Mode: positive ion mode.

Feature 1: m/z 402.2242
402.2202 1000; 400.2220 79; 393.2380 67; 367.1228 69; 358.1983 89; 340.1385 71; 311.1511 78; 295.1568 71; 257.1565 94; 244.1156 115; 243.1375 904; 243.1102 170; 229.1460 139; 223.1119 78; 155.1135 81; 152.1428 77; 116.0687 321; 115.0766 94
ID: By mass alone: 116.0687 C5H10NO2+. Retention time: 3.9 min.

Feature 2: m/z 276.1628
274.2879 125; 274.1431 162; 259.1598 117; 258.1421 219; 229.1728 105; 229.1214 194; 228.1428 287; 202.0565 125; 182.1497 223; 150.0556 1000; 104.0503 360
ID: Tentative composition C13H26NO3S+. A better scan would help confirm this. Retention time: 4.6 min.

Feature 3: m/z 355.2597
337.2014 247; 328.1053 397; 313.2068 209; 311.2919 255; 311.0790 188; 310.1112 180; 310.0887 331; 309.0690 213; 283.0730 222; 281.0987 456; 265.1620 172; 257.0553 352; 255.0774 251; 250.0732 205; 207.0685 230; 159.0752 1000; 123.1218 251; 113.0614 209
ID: The ion is C19H35N2O4+. This ion alone may not settle the call. Much of the strong signal is not assigned to this ion. Retention time: 5.2 min.

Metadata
Sample origin: Staphylococcus epidermidis
Instrument: maXis
Setting: healthy human skin isolate
Material: bacterial culture supernatant extract
Medium: Tryptic Soy Broth
Extract: methanol
Dataset: Staphylococcus healthy skin isolates
